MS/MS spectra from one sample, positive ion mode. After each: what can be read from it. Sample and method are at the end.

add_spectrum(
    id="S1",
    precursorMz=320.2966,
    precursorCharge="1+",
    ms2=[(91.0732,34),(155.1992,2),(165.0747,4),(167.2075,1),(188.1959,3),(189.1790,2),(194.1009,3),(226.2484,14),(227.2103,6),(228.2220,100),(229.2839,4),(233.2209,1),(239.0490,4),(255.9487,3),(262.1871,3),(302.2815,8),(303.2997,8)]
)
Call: Ion formula probably C21H38NO+. This scan alone may not settle the call. Much of the strong signal is not assigned to this ion. It comes off at 3.2 min.

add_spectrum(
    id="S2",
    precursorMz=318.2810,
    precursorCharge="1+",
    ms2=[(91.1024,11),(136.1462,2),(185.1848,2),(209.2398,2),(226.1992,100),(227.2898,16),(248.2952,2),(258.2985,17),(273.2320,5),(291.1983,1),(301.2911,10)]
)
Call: Ion formula probably C21H36NO+. This scan alone may not settle the call. Much of the strong signal is not assigned to this ion. It comes off at 3.2 min.

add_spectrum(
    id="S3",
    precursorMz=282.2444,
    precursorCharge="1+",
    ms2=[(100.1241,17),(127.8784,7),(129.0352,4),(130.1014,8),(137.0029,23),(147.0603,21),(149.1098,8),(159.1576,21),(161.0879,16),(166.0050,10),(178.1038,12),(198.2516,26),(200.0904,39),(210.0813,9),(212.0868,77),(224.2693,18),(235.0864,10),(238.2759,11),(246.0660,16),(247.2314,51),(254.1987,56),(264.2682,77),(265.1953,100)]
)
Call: Ion formula probably C17H32NO2+. Much of the strong signal is not assigned to this ion. It comes off at 3.3 min.

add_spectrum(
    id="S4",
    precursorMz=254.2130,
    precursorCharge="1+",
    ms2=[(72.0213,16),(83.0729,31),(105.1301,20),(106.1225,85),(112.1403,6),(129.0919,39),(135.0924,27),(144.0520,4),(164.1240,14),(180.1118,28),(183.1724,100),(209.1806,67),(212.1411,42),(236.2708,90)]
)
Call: Ion formula probably C15H28NO2+. This scan alone may not settle the call. Much of the strong signal is not assigned to this ion. It comes off at 3.3 min.

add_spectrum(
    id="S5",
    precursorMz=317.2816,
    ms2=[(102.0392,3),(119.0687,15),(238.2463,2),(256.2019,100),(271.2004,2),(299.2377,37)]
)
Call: Composition C17H37N2O3+; not identified further. This scan alone may not settle the call. It comes off at 3.3 min.

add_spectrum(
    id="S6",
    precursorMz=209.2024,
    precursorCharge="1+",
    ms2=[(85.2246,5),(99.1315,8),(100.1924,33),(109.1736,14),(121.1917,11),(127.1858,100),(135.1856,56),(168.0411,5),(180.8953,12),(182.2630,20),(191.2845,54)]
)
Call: Ion formula probably C13H25N2+. This scan alone may not settle the call. Much of the strong signal is not assigned to this ion. It comes off at 3.3 min.

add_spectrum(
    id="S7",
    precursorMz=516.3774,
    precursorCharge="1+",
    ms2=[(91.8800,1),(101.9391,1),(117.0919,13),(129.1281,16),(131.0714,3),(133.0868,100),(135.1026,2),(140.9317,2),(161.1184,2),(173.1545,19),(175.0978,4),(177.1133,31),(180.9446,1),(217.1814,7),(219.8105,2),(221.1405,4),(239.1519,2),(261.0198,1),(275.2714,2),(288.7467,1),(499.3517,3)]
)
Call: Fragments: 177.1133 C8H17O4+, 173.1545 C10H21O2+, 133.0868 C6H13O3+. [M+NH4]+ of C24H50O10; best candidate, uncertain: CCCCCCOCCOCCOCCOCCOCCOCCOCCOCCOCCO. Likely class: Organooxygen compounds. Estimated probability 0.62. It comes off at 3.4 min.
Chance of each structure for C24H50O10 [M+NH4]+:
CCCCCCOCCOCCOCCOCCOCCOCCOCCOCCOCCO (62%)
CCC(C)CCOCCOCCOCCOCCOCCOCCOCCOCCOCCO (in silico) (3%)
other (35%)

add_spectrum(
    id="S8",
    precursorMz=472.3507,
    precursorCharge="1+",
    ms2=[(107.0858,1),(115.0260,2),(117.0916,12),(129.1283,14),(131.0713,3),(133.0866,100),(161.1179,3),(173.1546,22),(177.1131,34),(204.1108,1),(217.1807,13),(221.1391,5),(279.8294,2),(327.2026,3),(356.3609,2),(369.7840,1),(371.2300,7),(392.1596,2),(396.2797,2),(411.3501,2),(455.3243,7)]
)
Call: Peaks explained: 177.1131 C8H17O4+, 133.0866 C6H13O3+. [M+NH4]+ of C22H46O9; best candidate, uncertain: CCCCCCOCCOCCOCCOCCOCCOCCOCCOCCO. Likely class: Organooxygen compounds. Estimated probability 0.66. It comes off at 3.5 min.
Chance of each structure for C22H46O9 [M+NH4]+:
CCCCCCOCCOCCOCCOCCOCCOCCOCCOCCO (66%)
CCC(C)CCOCCOCCOCCOCCOCCOCCOCCOCCO (8%)
other (26%)

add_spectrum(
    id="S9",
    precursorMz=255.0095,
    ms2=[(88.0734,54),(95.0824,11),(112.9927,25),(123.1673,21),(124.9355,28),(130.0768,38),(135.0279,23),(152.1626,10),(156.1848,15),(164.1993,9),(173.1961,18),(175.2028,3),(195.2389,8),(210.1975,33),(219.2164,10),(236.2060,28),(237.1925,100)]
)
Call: Ion formula probably C10H11N2S3+. This scan alone may not settle the call. Much of the strong signal is not assigned to this ion. It comes off at 3.5 min.

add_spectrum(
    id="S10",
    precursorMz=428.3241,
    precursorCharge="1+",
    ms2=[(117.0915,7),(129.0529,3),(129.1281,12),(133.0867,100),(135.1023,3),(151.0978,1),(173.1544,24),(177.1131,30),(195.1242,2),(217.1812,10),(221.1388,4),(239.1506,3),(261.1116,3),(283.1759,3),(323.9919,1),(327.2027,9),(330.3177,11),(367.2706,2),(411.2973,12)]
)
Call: Mass differences fit NH3 to 411.2973. Main product ions: 177.1131 C8H17O4+, 173.1544 C10H21O2+, 133.0867 C6H13O3+, 129.1281 C8H17O+. [M+NH4]+ of C20H42O8; best candidate, uncertain: CCCCCCOCCOCCOCCOCCOCCOCCOCCO. Likely class: Organooxygen compounds. Estimated probability 0.51. It comes off at 3.5 min.
Chance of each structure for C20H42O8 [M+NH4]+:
CCCCCCOCCOCCOCCOCCOCCOCCOCCO (51%)
CCC(C)CCOCCOCCOCCOCCOCCOCCOCCO (10%)
CC(C)(C)CCOCCOCCOCCOCCOCCOCCOCCO (6%)
CCCC(C)COCCOCCOCCOCCOCCOCCOCCO (3%)
other (30%)

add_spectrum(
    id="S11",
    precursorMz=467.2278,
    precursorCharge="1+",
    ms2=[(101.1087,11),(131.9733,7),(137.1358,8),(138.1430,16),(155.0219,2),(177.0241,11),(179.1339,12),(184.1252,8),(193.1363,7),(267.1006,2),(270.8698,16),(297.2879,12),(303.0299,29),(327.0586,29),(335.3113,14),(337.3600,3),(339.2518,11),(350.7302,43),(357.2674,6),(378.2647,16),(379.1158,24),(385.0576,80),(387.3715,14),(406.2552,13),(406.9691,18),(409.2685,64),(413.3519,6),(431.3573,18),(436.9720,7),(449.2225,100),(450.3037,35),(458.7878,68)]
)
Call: Ion formula probably C22H36NaO9+. Another ion of the same compound would help confirm this. Much of the strong signal is not assigned to this ion. It comes off at 3.5 min.

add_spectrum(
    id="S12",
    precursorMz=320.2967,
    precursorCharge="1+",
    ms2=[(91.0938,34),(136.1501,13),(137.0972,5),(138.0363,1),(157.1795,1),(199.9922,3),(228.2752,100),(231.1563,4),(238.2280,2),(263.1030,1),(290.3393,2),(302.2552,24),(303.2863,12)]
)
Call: Ion formula probably C21H38NO+. This scan alone may not settle the call. Much of the strong signal is not assigned to this ion. It comes off at 3.6 min.

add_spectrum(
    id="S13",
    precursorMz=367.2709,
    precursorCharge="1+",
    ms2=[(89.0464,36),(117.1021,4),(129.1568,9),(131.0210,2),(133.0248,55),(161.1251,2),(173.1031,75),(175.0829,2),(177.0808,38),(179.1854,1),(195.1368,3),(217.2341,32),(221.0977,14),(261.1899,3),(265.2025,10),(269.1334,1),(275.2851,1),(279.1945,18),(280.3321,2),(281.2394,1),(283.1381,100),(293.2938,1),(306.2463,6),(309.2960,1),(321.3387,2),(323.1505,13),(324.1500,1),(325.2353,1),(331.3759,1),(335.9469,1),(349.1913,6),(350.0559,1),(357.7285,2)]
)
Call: Composition C18H39O7+; not identified further. This scan alone may not settle the call. Much of the strong signal is not assigned to this ion. It comes off at 3.6 min.

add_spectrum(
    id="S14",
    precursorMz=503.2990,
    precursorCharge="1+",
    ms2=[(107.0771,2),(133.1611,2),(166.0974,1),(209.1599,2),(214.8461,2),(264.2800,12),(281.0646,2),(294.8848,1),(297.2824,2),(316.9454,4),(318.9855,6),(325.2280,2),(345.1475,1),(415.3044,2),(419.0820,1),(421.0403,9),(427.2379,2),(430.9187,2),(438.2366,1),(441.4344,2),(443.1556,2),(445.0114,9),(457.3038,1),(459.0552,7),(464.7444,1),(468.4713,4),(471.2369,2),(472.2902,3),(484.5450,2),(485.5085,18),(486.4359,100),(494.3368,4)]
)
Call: Ion formula probably C24H43N2O9+. Another ion of the same compound would help confirm this. Much of the strong signal is not assigned to this ion. It comes off at 3.7 min.

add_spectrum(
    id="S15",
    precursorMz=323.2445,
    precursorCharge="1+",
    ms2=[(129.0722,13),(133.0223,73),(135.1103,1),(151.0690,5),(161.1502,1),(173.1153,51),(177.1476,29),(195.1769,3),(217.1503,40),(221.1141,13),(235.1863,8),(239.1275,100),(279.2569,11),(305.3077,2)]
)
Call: Composition C16H35O6+; not identified further. This scan alone may not settle the call. Much of the strong signal is not assigned to this ion. It comes off at 3.7 min.

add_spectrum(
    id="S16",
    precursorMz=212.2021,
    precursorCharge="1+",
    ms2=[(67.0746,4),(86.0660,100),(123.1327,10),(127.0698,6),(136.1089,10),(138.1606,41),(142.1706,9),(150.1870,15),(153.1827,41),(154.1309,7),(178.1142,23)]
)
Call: Ion formula probably C13H26NO+. Much of the strong signal is not assigned to this ion. It comes off at 3.7 min.

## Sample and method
Source: Homo sapiens
Acquired on: LTQ Orbitrap Velos
Time: 48 h
Material: cells
Strain: HEK293T
Treatment: viral protein S plasmid
Project: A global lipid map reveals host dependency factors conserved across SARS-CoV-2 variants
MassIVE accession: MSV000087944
